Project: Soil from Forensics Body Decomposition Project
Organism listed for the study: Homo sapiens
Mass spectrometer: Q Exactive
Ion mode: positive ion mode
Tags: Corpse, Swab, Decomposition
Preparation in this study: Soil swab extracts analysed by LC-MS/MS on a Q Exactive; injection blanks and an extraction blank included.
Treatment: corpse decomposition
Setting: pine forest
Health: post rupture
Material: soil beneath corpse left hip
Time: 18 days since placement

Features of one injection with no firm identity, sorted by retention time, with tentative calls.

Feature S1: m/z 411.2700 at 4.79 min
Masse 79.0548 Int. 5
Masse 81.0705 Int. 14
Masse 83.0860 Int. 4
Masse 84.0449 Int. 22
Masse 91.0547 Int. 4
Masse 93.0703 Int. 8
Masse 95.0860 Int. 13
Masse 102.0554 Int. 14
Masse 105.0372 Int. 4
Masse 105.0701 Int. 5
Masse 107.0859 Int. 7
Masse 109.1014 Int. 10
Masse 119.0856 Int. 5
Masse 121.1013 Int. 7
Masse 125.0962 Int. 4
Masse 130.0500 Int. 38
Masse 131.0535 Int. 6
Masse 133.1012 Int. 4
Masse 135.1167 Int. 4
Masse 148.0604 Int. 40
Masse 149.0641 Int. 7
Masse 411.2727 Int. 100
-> Small ions: 130.0500 C5H8NO3+, 119.0856 C9H11+, 109.1014 C8H13+, 107.0859 C8H11+, 105.0701 C8H9+, 102.0554 C4H8NO2+, 95.0860 C7H11+, 93.0703 C7H9+, 91.0547 C7H7+, 84.0449 C4H6NO+, 83.0860 C6H11+, 81.0705 C6H9+, 79.0548 C6H7+.

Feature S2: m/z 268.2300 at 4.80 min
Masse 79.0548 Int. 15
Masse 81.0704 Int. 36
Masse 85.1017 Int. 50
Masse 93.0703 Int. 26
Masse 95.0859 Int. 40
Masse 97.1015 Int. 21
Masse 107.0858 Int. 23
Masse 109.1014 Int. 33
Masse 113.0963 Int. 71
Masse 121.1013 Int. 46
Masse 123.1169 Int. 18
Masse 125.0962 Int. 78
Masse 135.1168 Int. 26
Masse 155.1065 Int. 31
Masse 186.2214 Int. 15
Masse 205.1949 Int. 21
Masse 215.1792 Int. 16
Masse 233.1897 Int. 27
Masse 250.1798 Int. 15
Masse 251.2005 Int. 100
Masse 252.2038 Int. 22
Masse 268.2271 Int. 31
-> Not annotated.

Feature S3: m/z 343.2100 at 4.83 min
Masse 81.0704 Int. 33 (C6H9+)
Masse 83.0860 Int. 27 (C6H11+)
Masse 91.0547 Int. 26 (C7H7+)
Masse 93.0703 Int. 37 (C7H9+)
Masse 95.0859 Int. 84 (C7H11+)
Masse 97.1016 Int. 31 (C7H13+)
Masse 107.0858 Int. 35 (C8H11+)
Masse 109.1014 Int. 85 (C8H13+)
Masse 111.0807 Int. 39 (C7H11O+)
Masse 119.0857 Int. 34 (C9H11+)
Masse 125.0962 Int. 37
Masse 133.1012 Int. 100
Masse 137.0960 Int. 94 (C9H13O+)
Masse 148.0603 Int. 21
Masse 151.1116 Int. 88 (C10H15O+)
Masse 155.1065 Int. 49 (C9H15O2+)
Masse 165.0909 Int. 38 (C10H13O2+)
Masse 169.1221 Int. 33 (C10H17O2+)
Masse 183.1015 Int. 21 (C10H15O3+)
Masse 189.1120 Int. 39 (C9H17O4+)
Masse 201.1119 Int. 20 (C10H17O4+)
Masse 215.1275 Int. 46 (C11H19O4+)
-> Tentative composition C18H31O6+. This ion alone may not settle the call. Confidence 0.59.

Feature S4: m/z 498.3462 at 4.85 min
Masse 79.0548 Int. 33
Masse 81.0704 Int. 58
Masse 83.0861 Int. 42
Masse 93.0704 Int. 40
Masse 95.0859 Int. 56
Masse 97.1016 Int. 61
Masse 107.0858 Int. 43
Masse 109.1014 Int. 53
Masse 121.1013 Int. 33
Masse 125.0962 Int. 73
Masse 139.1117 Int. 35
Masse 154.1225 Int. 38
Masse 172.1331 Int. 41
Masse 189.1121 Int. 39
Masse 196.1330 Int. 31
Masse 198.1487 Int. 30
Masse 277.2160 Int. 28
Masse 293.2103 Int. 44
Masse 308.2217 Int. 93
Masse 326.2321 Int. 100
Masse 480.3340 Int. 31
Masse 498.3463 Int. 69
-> Small ions: 139.1117 C9H15O+, 109.1014 C8H13+, 107.0858 C8H11+, 97.1016 C7H13+, 95.0859 C7H11+, 93.0704 C7H9+, 83.0861 C6H11+, 81.0704 C6H9+, 79.0548 C6H7+.

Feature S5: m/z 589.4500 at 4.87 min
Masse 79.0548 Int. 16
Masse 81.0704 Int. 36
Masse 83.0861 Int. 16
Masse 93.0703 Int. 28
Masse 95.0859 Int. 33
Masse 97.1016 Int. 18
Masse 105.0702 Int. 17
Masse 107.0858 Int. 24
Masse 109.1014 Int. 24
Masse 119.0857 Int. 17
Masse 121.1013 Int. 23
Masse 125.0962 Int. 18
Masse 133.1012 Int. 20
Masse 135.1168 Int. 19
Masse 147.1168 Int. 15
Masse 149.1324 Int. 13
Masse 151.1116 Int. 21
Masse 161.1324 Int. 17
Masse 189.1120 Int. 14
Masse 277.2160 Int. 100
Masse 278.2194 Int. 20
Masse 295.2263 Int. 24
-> Small ions: 161.1324 C12H17+, 149.1324 C11H17+, 147.1168 C11H15+, 119.0857 C9H11+, 109.1014 C8H13+, 107.0858 C8H11+, 105.0702 C8H9+, 97.1016 C7H13+, 95.0859 C7H11+, 93.0703 C7H9+, 83.0861 C6H11+, 81.0704 C6H9+, 79.0548 C6H7+. Candidate ion formulas, none certain: C33H65O6S+ (95% of fragment height).

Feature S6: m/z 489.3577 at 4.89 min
Masse 79.0548 Int. 31 (C6H7+)
Masse 81.0705 Int. 86 (C6H9+)
Masse 83.0861 Int. 36 (C6H11+)
Masse 91.0547 Int. 25 (C7H7+)
Masse 93.0703 Int. 44 (C7H9+)
Masse 95.0859 Int. 70 (C7H11+)
Masse 97.1016 Int. 36 (C7H13+)
Masse 105.0702 Int. 36 (C8H9+)
Masse 107.0858 Int. 37 (C8H11+)
Masse 109.1014 Int. 40 (C8H13+)
Masse 119.0857 Int. 32 (C9H11+)
Masse 121.1013 Int. 38
Masse 131.0856 Int. 30 (C10H11+)
Masse 133.1012 Int. 39
Masse 135.1168 Int. 31
Masse 145.1011 Int. 27 (C11H13+)
Masse 147.1169 Int. 34 (C11H15+)
Masse 151.1117 Int. 26 (C10H15O+)
Masse 453.3367 Int. 43 (C30H45O3+ loss of 2 H2O)
Masse 471.3471 Int. 100 (C30H47O4+ loss of H2O)
Masse 472.3509 Int. 44
Masse 489.3568 Int. 90 (precursor)
-> Tentative composition C30H49O5+. A better scan would help confirm this. Confidence 0.88.

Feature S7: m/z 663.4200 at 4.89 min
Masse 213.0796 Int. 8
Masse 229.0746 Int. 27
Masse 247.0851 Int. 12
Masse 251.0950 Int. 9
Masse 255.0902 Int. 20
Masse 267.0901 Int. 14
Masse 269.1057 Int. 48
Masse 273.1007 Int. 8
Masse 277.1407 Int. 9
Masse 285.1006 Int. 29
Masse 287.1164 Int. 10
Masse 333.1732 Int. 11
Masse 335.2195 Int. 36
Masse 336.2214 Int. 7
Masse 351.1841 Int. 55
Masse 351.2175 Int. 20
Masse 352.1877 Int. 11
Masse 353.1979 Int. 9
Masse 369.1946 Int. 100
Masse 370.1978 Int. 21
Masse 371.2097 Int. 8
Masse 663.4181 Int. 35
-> Not annotated.

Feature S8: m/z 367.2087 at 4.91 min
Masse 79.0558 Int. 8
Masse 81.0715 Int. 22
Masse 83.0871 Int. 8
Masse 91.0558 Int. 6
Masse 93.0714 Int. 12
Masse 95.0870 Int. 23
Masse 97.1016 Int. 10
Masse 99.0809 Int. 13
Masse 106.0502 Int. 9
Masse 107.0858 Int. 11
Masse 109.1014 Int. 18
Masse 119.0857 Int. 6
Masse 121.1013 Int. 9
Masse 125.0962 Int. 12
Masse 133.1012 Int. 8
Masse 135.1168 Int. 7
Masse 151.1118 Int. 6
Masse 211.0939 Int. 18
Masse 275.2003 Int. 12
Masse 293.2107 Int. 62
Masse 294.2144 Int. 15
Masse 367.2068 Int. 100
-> Small ions: 151.1118 C10H15O+, 119.0857 C9H11+, 109.1014 C8H13+, 107.0858 C8H11+, 106.0502 C3H8NO3+, 99.0809 C6H11O+, 97.1016 C7H13+.

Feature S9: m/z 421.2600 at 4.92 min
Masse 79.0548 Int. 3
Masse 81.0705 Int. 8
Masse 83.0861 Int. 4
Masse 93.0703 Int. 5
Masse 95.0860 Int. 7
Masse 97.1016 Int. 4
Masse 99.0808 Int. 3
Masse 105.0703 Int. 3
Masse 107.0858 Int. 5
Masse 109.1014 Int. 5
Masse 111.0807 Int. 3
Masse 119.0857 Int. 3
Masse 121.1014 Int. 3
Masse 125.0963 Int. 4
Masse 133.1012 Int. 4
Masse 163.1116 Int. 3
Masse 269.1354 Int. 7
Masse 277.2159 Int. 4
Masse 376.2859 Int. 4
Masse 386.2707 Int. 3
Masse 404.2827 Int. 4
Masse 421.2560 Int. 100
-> Small ions: 119.0857 C9H11+, 111.0807 C7H11O+, 109.1014 C8H13+, 107.0858 C8H11+, 105.0703 C8H9+, 99.0808 C6H11O+, 97.1016 C7H13+, 95.0860 C7H11+, 93.0703 C7H9+, 83.0861 C6H11+, 81.0705 C6H9+, 79.0548 C6H7+.

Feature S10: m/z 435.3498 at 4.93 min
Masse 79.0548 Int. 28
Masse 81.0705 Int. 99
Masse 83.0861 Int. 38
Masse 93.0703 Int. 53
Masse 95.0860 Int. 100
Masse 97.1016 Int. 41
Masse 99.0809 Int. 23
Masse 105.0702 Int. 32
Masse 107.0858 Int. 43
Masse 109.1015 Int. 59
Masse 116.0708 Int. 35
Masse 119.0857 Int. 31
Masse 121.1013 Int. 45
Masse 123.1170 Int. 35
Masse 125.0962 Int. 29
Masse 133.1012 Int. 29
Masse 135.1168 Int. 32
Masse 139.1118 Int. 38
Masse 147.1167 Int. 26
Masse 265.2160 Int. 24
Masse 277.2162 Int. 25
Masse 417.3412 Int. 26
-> Precursor loses H2O to 417.3412. Small ions: 147.1167 C11H15+, 139.1118 C9H15O+, 123.1170 C9H15+, 119.0857 C9H11+, 116.0708 C5H10NO2+, 109.1015 C8H13+, 107.0858 C8H11+, 105.0702 C8H9+, 99.0809 C6H11O+, 97.1016 C7H13+, 95.0860 C7H11+, 93.0703 C7H9+, 83.0861 C6H11+, 81.0705 C6H9+, 79.0548 C6H7+.

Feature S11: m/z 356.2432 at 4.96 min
Masse 81.0704 Int. 10 (C6H9+)
Masse 83.0860 Int. 7 (C6H11+)
Masse 84.0449 Int. 45 (C4H6NO+)
Masse 93.0703 Int. 6 (C7H9+)
Masse 95.0859 Int. 12 (C7H11+)
Masse 97.1015 Int. 6 (C7H13+)
Masse 102.0553 Int. 34 (C4H8NO2+)
Masse 105.0371 Int. 9
Masse 107.0858 Int. 6 (C8H11+)
Masse 109.1014 Int. 11 (C8H13+)
Masse 121.1013 Int. 11
Masse 123.0476 Int. 6
Masse 130.0499 Int. 98 (C5H8NO3+)
Masse 131.0534 Int. 7
Masse 135.1168 Int. 9
Masse 148.0603 Int. 100 (C5H10NO4+)
Masse 149.0639 Int. 7
Masse 186.1851 Int. 9 (C11H24NO+)
Masse 209.1897 Int. 5 (C14H25O+)
Masse 258.2062 Int. 5 (C14H28NO3+ loss of C5H6O2)
-> A weak lead: FA 14:1 amide of glutamic acid, C19H33NO5, [M+H]+. Confidence 0.66.

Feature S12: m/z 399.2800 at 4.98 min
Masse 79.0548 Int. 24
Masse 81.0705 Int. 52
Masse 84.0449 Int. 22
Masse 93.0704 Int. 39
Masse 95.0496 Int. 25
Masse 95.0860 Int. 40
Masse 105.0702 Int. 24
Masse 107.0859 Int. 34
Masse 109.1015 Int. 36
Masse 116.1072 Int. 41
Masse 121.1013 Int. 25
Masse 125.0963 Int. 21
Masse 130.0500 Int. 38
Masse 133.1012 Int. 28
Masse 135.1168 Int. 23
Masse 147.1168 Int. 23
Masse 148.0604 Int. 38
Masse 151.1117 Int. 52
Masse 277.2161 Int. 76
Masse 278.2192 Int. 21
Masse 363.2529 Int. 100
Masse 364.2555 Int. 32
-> Small ions: 151.1117 C10H15O+, 147.1168 C11H15+, 130.0500 C5H8NO3+, 116.1072 C6H14NO+, 109.1015 C8H13+, 107.0859 C8H11+, 105.0702 C8H9+, 95.0860 C7H11+, 95.0496 C6H7O+, 93.0704 C7H9+, 84.0449 C4H6NO+, 81.0705 C6H9+, 79.0548 C6H7+.

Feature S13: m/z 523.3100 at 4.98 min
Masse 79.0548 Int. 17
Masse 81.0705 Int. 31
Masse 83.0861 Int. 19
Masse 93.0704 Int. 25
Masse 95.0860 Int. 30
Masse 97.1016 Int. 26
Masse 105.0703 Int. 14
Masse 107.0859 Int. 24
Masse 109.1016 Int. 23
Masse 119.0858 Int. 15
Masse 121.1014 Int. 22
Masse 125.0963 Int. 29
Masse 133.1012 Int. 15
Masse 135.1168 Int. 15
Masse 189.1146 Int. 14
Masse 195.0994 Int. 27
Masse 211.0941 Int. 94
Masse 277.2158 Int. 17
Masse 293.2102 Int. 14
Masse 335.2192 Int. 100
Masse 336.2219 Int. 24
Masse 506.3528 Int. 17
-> Small ions: 119.0858 C9H11+, 109.1016 C8H13+, 107.0859 C8H11+, 105.0703 C8H9+, 97.1016 C7H13+, 95.0860 C7H11+, 93.0704 C7H9+, 83.0861 C6H11+, 81.0705 C6H9+, 79.0548 C6H7+.

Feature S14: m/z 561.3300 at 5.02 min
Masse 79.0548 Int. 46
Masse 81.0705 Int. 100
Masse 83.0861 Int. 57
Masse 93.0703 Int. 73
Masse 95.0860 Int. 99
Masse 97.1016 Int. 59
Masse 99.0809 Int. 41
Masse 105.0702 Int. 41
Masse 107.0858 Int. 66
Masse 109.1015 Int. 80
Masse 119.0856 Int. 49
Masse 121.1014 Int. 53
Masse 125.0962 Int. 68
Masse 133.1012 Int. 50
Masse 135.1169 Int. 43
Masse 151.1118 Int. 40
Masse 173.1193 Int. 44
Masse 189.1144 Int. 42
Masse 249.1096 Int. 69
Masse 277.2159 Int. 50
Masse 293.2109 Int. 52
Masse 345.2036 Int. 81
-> Small ions: 151.1118 C10H15O+, 119.0856 C9H11+, 109.1015 C8H13+, 107.0858 C8H11+, 105.0702 C8H9+, 99.0809 C6H11O+, 97.1016 C7H13+, 95.0860 C7H11+, 93.0703 C7H9+, 83.0861 C6H11+, 81.0705 C6H9+, 79.0548 C6H7+.

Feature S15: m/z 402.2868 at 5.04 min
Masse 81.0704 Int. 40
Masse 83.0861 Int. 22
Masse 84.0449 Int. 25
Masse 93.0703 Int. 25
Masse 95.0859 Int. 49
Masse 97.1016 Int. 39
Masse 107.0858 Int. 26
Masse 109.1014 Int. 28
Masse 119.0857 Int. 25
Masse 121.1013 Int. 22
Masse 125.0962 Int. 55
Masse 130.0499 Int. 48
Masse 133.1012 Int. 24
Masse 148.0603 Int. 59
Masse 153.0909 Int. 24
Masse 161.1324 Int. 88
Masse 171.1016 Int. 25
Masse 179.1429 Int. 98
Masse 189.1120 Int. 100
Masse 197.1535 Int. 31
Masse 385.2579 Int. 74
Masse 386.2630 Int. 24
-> Small ions: 161.1324 C12H17+, 130.0499 C5H8NO3+, 119.0857 C9H11+, 109.1014 C8H13+, 107.0858 C8H11+, 97.1016 C7H13+, 95.0859 C7H11+, 93.0703 C7H9+, 84.0449 C4H6NO+, 83.0861 C6H11+, 81.0704 C6H9+.
